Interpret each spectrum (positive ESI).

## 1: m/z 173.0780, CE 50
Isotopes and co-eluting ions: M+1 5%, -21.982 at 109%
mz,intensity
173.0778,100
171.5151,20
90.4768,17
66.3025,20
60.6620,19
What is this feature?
Ion formula C6H14NaO4+; adduct and structure open. This ion alone may not settle the call. Retention time: 1.0 min.

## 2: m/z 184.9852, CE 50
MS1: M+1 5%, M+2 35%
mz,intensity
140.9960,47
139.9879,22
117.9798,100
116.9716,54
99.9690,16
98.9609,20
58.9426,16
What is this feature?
Reads as inorganic or metal-containing ion. Retention time: 1.0 min.

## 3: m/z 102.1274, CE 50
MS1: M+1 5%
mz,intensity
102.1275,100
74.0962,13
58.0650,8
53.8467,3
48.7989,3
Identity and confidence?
Likely formula C6H15N ([M+H]+, ion C6H16N+). Class: Organonitrogen compounds. Retention time: 1.0 min.
Ranked candidates for C6H15N [M+H]+: Triethylamine, CCN(CC)CC (45%); not listed (55%)
Peaks: 58.0650 C3H8N+ loss of C3H8; 74.0962 C4H12N+ loss of C2H4; 102.1275 C6H16N+ precursor

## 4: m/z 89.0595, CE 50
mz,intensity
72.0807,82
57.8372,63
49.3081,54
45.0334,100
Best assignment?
Ion formula C4H9O2+; adduct and structure open. Possibly formed in the source. Much of the strong signal is not assigned to this ion. Retention time: 1.0 min.

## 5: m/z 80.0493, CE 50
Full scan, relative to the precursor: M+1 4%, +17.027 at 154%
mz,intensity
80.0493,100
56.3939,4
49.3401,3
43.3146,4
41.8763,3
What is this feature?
Tentative composition C5H6N+. This scan alone may not settle the call. Retention time: 1.0 min.

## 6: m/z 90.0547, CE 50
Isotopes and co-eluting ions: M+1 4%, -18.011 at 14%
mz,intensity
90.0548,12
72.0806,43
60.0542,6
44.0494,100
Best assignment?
Likely formula C3H7NO2 ([M+H]+, ion C3H8NO2+). Retention time: 1.0 min.
Ranked candidates for C3H7NO2 [M+H]+: beta-Alanine, NCCC(=O)O (14%); Alanine, CC(N)C(=O)O (4%); Sarcosine, CNCC(=O)O (4%); not listed (78%)
Peaks: 44.0494 C2H6N+ loss of CH2O2; 90.0548 C3H8NO2+ precursor

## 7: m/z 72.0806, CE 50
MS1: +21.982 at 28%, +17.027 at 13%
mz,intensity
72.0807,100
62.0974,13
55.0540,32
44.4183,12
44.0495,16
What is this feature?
Likely formula C4H9N ([M+H]+, ion C4H10N+). Retention time: 1.0 min.
Ranked candidates for C4H9N [M+H]+: Pyrrolidine, C1CCNC1 (18%); butan-1-imine, CCCC=N (3%); not listed (79%)
Peaks: 44.0495 C2H6N+ loss of C2H4; 55.0540 C4H7+ loss of NH3; 72.0807 C4H10N+ precursor

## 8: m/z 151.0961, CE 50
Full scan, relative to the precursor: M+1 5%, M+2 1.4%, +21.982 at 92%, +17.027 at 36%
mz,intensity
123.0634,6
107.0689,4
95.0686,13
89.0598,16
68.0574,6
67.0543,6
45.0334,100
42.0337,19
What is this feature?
[M+H]+ of C6H14O4, probably Triethylene glycol, OCCOCCOCCO. Class: Organooxygen compounds. Retention time: 1.0 min.
Ranked candidates for C6H14O4 [M+H]+: Triethylene glycol, OCCOCCOCCO (77%); not listed (23%)
Peaks: 45.0334 C2H5O+; 67.0543 C5H7+ loss of CH8O4; 89.0598 C4H9O2+ (piece *CCOCCO)

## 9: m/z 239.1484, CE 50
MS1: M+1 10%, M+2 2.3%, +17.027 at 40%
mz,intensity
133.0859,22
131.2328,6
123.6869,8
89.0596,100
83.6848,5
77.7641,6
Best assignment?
Ion formula C10H23O6+; adduct and structure open. This scan alone may not settle the call. Retention time: 1.0 min.
Ranked candidates for C10H22O6 [M+H]+: pentaethylene glycol, OCCOCCOCCOCCOCCO (43%); not listed (57%)
Peaks: 89.0596 C4H9O2+; 133.0859 C6H13O3+

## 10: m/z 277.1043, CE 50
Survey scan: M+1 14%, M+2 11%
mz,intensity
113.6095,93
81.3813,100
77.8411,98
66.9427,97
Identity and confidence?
Ion formula C10H22KO6+; adduct and structure open. This ion alone may not settle the call. Much of the strong signal is not assigned to this ion. Retention time: 1.0 min.

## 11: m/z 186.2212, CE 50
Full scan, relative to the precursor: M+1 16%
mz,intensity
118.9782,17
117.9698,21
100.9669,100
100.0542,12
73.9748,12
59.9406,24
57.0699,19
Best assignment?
Tentative composition C12H28N+. This scan alone may not settle the call. Much of the strong signal is not assigned to this ion. Retention time: 0.9 min.

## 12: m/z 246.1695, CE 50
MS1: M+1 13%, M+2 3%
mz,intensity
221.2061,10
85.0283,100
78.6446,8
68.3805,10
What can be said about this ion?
Ion formula C12H24NO4+; adduct and structure open. This scan alone may not settle the call. Retention time: 1.0 min.
Peaks: 85.0283 C4H5O2+

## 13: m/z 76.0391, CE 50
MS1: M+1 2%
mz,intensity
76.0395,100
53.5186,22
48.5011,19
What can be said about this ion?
Tentative composition C2H6NO2+. This scan alone may not settle the call. Retention time: 1.0 min.

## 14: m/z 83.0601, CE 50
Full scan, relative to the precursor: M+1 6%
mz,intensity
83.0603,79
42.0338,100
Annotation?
Ion formula C4H7N2+; adduct and structure open. This scan alone may not settle the call. Retention time: 1.0 min.
Peaks: 42.0338 C2H4N+ loss of C2H3N; 83.0603 C4H7N2+ precursor

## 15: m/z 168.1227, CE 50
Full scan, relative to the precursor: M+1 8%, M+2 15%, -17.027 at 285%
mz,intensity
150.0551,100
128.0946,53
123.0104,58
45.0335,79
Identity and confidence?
Tentative composition C6H18NO4+. Much of the strong signal is not assigned to this ion. Retention time: 1.0 min.

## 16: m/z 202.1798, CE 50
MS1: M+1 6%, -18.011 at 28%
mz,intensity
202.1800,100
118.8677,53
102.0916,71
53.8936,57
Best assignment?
Likely formula C11H23NO2 ([M+H]+, ion C11H24NO2+). Retention time: 1.0 min.

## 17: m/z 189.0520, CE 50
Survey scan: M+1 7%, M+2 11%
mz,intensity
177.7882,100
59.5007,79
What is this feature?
Ion formula C6H14KO4+; adduct and structure open. This ion alone may not settle the call. Much of the strong signal is not assigned to this ion. Retention time: 1.0 min.

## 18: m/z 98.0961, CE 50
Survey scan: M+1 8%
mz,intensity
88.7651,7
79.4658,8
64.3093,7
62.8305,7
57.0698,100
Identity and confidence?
Ion formula C6H12N+; adduct and structure open. This scan alone may not settle the call. Retention time: 1.0 min.
Peaks: 57.0698 C4H9+ loss of C2H3N

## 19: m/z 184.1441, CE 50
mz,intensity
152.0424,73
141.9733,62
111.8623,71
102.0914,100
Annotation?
Tentative composition C9H18N3O+. This scan alone may not settle the call. Much of the strong signal is not assigned to this ion. The spectrum may be mixed. Retention time: 1.0 min.

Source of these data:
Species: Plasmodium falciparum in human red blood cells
MS platform: Thermo Orbitrap Exploris 240
Material: red blood cells
Time: 8 h
Strain: PfD7-GFP
Health: infected
Treatment: vehicle (DMSO)
This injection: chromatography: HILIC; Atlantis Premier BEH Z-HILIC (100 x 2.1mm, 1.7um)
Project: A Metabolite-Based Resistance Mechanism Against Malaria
